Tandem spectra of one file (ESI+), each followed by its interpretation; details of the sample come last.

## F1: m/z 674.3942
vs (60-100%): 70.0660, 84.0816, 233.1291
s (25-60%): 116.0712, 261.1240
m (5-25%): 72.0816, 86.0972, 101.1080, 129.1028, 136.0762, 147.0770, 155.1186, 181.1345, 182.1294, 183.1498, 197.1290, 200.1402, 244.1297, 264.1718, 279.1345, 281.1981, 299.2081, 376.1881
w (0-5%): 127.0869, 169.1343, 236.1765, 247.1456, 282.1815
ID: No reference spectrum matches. Formula: undetermined. Small ions: 155.1186 C8H15N2O+, 147.0770 C5H11N2O3+, 136.0762 C8H10NO+, 129.1028 C6H13N2O+, 116.0712 C5H10NO2+, 101.1080 C5H13N2+, 86.0972 C5H12N+, 84.0816 C5H10N+, 72.0816 C4H10N+, 70.0660 C4H8N+. Possible markers: 136.0762 (tyrosine immonium), 84.0816 (lysine or pipecolate immonium), 70.0660 (proline immonium). Eluted at 136 s.

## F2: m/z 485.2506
vs (60-100%): 70.0661 [C4H8N+], 136.0763 [C8H10NO+]
s (25-60%): 329.1830 [C14H25N4O5+], 338.1833 [C15H24N5O4+], 485.2532 [C24H33N6O5+ precursor]
m (5-25%): 72.0817 [C4H10N+], 84.0453 [C4H6NO+], 84.0817 [C5H10N+], 86.0610 [C4H8NO+], 86.0974 [C5H12N+], 101.0718 [C4H9N2O+], 110.0720 [C5H8N3+], 112.0877 [C5H10N3+], 113.0718 [C5H9N2O+], 115.0872 [C5H11N2O+], 120.0815 [C8H10N+], 127.0871 [C6H11N2O+], 129.1028 [C6H13N2O+], 155.0820 [C7H11N2O2+], 175.1201 [C6H15N4O2+], 206.0935 [C10H12N3O2+], 212.1037 [C9H14N3O3+], 261.1257, 303.1459 [C15H19N4O3+], 305.1618 [C15H21N4O3+], 320.1727 [C15H22N5O3+], 321.1566 [C15H21N4O4+]
w (0-5%): 138.0668 [C6H8N3O+]
ID: Tentative composition C24H33N6O5+. Confidence 0.68. Eluted at 151 s.
Ranked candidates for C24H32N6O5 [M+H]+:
  Tyr-Arg-Phe, NC(N)=NCCCC(NC(=O)C(N)Cc1ccc(O)cc1)C(=O)NC(Cc1ccccc1)C(=O)O: 41%
  none of these: 59%

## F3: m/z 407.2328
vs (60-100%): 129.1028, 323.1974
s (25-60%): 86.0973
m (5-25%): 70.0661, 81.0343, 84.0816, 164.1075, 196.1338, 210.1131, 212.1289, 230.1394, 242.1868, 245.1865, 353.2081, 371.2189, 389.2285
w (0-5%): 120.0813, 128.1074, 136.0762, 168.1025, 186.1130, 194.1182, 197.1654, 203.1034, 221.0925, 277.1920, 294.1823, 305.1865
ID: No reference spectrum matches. Formula: undetermined. Small ions: 164.1075 C10H14NO+, 129.1028 C6H13N2O+, 86.0973 C5H12N+, 84.0816 C5H10N+, 81.0343 C5H5O+, 70.0661 C4H8N+. Possible markers: 86.0973 (leucine or isoleucine immonium), 84.0816 (lysine or pipecolate immonium). Eluted at 154 s.

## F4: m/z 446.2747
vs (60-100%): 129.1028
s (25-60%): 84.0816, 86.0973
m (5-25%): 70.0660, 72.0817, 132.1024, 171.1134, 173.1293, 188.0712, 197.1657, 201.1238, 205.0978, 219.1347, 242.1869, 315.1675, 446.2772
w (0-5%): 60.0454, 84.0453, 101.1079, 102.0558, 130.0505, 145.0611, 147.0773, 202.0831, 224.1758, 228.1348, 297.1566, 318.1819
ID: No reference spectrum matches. Formula: undetermined. Small ions: 173.1293 C8H17N2O2+, 171.1134 C8H15N2O2+, 132.1024 C6H14NO2+, 129.1028 C6H13N2O+, 86.0973 C5H12N+, 84.0816 C5H10N+, 70.0660 C4H8N+. Possible markers: 86.0973 (leucine or isoleucine immonium), 84.0816 (lysine or pipecolate immonium). Eluted at 154 s.

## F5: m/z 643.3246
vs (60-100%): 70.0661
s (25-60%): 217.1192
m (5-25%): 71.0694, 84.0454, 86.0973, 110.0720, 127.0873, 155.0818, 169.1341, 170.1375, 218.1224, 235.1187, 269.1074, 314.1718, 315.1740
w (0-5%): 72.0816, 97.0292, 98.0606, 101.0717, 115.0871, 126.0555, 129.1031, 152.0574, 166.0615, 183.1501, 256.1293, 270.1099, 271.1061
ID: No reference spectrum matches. Formula: undetermined. Small ions: 169.1341 C9H17N2O+, 155.0818 C7H11N2O2+, 127.0873 C6H11N2O+, 110.0720 C5H8N3+, 86.0973 C5H12N+, 84.0454 C4H6NO+. Possible markers: 110.0720 (histidine immonium). Eluted at 159 s.

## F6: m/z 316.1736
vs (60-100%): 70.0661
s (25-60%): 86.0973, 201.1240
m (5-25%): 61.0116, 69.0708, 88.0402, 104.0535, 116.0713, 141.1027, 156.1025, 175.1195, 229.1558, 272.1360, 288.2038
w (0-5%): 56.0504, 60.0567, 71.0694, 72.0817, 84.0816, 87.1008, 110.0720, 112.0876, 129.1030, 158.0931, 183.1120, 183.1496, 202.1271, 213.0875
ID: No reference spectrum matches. Formula: undetermined. Small ions: 141.1027 C7H13N2O+, 116.0713 C5H10NO2+, 88.0402 C3H6NO2+, 86.0973 C5H12N+, 70.0661 C4H8N+, 69.0708 C5H9+. Possible markers: 86.0973 (leucine or isoleucine immonium), 70.0661 (proline immonium). Eluted at 160 s.

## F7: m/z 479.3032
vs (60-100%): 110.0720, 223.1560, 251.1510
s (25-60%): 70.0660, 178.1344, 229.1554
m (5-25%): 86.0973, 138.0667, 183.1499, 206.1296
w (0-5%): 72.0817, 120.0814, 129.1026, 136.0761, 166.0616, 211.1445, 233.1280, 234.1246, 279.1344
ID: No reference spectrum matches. Candidate ion formulas, none certain: C28H39N4O3+ (93% of fragment height). Small ions: 138.0667 C6H8N3O+, 110.0720 C5H8N3+, 86.0973 C5H12N+, 70.0660 C4H8N+. Possible markers: 110.0720 (histidine immonium), 70.0660 (proline immonium). Eluted at 172 s.

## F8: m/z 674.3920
vs (60-100%): 70.0660 [C4H8N+], 84.0816 [C5H10N+], 233.1291 [C13H17N2O2+]
s (25-60%): 116.0713 [C5H10NO2+], 129.1028 [C6H13N2O+], 261.1241 [C14H17N2O3+]
m (5-25%): 72.0817 [C4H10N+], 86.0972 [C5H12N+], 101.1081 [C5H13N2+], 136.0762 [C8H10NO+], 181.1343 [C10H17N2O+], 182.1294 [C9H16N3O+], 183.1497 [C10H19N2O+], 197.1292 [C10H17N2O2+], 200.1394 [C9H18N3O2+], 264.1713 [C14H22N3O2+], 279.1352 [C14H19N2O4+], 281.1981, 299.2083 [C14H27N4O3+], 376.1877 [C19H26N3O5+]
w (0-5%): 86.0607, 127.0872, 155.1183 [C8H15N2O+], 169.1340 [C9H17N2O+], 183.1135, 271.2132, 282.1833
ID: Tentative composition C33H52N7O8+. A better scan would help confirm this. Confidence 0.51. Eluted at 175 s.

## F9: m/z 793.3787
vs (60-100%): 70.0661 [C4H8N+]
s (25-60%): 229.1555 [C11H21N2O3+]
m (5-25%): 56.0505 [C3H6N+], 60.0566, 104.0538 [C4H10NS+], 112.0877 [C5H10N3+], 140.0825 [C6H10N3O+], 211.0721, 213.0874 [C9H13N2O4+], 214.1088, 232.1189 [C10H18NO5+]
w (0-5%): 85.0769, 86.0974, 91.8896, 96.0449, 98.0607, 116.0712, 129.1032, 142.0869, 183.0773, 183.1248, 183.1501, 249.1351, 255.1085 [C9H19O8+], 272.1380, 291.1466, 309.1557, 339.1204
ID: Tentative composition C32H57N8O13S+. Confidence 0.84. Eluted at 176 s.

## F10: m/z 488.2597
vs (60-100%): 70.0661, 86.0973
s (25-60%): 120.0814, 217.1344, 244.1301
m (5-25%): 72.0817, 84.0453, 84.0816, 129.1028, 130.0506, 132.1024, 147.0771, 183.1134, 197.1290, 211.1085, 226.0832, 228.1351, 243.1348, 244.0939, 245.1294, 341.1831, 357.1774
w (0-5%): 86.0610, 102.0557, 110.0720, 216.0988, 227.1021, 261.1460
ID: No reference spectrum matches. Formula: undetermined. Small ions: 147.0771 C5H11N2O3+, 132.1024 C6H14NO2+, 130.0506 C5H8NO3+, 129.1028 C6H13N2O+, 120.0814 C8H10N+, 86.0973 C5H12N+, 84.0816 C5H10N+, 84.0453 C4H6NO+, 72.0817 C4H10N+. Possible markers: 120.0814 (phenylalanine immonium), 86.0973 (leucine or isoleucine immonium). Eluted at 183 s.

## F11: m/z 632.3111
vs (60-100%): 70.0660 [C4H8N+], 86.0973 [C5H12N+], 203.0854, 203.1036 [C8H15N2O4+]
s (25-60%): 175.0906 [C7H15N2OS+]
m (5-25%): 56.0504 [C3H6N+], 104.0536 [C4H10NS+], 127.0874 [C6H11N2O+], 130.0690 [C6H12NS+], 157.1340 [C8H17N2O+], 183.1110, 185.1287 [C9H17N2O2+], 195.0765 [C9H11N2O3+], 201.0700, 212.1032 [C9H14N3O3+], 228.1352 [C10H18N3O3+], 241.0827 [C10H13N2O5+], 255.0807, 283.0934 [C12H15N2O6+], 299.1362 [C12H19N4O5+], 299.1727 [C13H23N4O4+], 300.1190, 316.1697, 317.1487, 430.2128
w (0-5%): 69.0708 [C5H9+], 184.1088 [C8H14N3O2+], 229.1558 [C11H21N2O3+]
ID: C26H46N7O9S+; most likely C26H45N7O9S as [M+H]+. No structure assigned. A better scan would help confirm this. Confidence 0.78. Eluted at 184 s.

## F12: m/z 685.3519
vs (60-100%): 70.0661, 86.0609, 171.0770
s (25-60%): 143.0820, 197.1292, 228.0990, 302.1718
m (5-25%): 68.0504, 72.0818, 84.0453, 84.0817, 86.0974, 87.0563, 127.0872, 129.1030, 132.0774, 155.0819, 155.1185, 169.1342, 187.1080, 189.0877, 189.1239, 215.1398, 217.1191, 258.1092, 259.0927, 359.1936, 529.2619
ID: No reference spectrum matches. Formula: undetermined. Small ions: 171.0770 C7H11N2O3+, 169.1342 C9H17N2O+, 155.1185 C8H15N2O+, 155.0819 C7H11N2O2+, 143.0820 C6H11N2O2+, 129.1030 C6H13N2O+, 127.0872 C6H11N2O+, 86.0974 C5H12N+, 86.0609 C4H8NO+, 84.0817 C5H10N+, 84.0453 C4H6NO+, 68.0504 C4H6N+. Possible markers: 86.0974 (leucine or isoleucine immonium). Eluted at 185 s.

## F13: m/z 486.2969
vs (60-100%): 70.0661 [C4H8N+]
s (25-60%): 169.1341
m (5-25%): 72.0817 [C4H10N+], 84.0816 [C5H10N+], 86.0973 [C5H12N+], 110.0720, 127.0871, 129.1029, 155.0821, 197.1291, 226.1554, 254.1506, 260.1248, 268.1667, 316.1875, 339.2407, 367.2356
w (0-5%): 84.0452, 86.0607, 120.0814, 171.1129, 173.0924, 173.1283, 183.1499, 201.1236, 211.1446, 219.1347, 298.1774
ID: Tentative composition C23H46NNaO6P+. The call may need more than this one scan. Confidence 0.61. Eluted at 188 s.

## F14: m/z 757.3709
vs (60-100%): 70.0661 [C4H8N+], 157.0977 [C7H13N2O2+]
m (5-25%): 60.0453 [C2H6NO+], 86.0973 [C5H12N+], 185.0929 [C8H13N2O3+], 195.1137 [C10H15N2O2+], 199.1086 [C9H15N2O3+], 215.1397 [C10H19N2O3+], 227.1032 [C10H15N2O4+], 282.1451 [C13H20N3O4+]
w (0-5%): 84.0814, 86.0609, 98.0609, 102.0555, 126.0556, 129.1029, 155.0821, 167.0818, 171.0771, 216.0979, 216.1431, 217.0828, 264.1359 [C13H18N3O3+], 324.1569, 340.1884, 411.1887
ID: C32H53N8O13+; most likely C32H52N8O13 as [M+H]+. No structure assigned. Confidence 0.76. Eluted at 189 s.

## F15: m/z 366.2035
vs (60-100%): 173.1291 [C8H17N2O2+]
m (5-25%): 70.0661 [C4H8N+], 72.0817 [C4H10N+], 74.0610 [C3H8NO+], 86.0973 [C5H12N+], 101.0717 [C4H9N2O+], 120.0814 [C8H10N+], 128.1076 [C7H14NO+], 129.1028 [C6H13N2O+], 136.0762 [C8H10NO+], 166.0868 [C9H12NO2+], 201.1241 [C9H17N2O3+], 207.1135 [C11H15N2O2+]
w (0-5%): 56.0505, 84.0453, 84.0816, 116.0713, 157.1341
ID: Tentatively Thr-Val-Phe, CC(C)C(NC(=O)C(N)C(C)O)C(=O)NC(Cc1ccccc1)C(=O)O or a related isomer (C18H27N3O5, [M+H]+). Confidence 0.60. Eluted at 192 s.
Ranked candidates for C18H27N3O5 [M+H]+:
  Thr-Val-Phe, CC(C)C(NC(=O)C(N)C(C)O)C(=O)NC(Cc1ccccc1)C(=O)O: 60%
  Val-Thr-Phe, CC(C)C(N)C(=O)NC(C(=O)NC(Cc1ccccc1)C(=O)O)C(C)O: 3%
  none of these: 37%

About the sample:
Organism: Akkermansia muciniphila
Instrument: Q Exactive
Preparation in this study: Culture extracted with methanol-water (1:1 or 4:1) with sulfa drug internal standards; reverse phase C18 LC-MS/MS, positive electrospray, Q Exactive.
Sample: strain: ATCC BAA-835; time: 6 h; treatment: no chemical mixture (control); method: C18 reverse phase, positive ESI, Q Exactive; extract: methanol-water 1:1
Title: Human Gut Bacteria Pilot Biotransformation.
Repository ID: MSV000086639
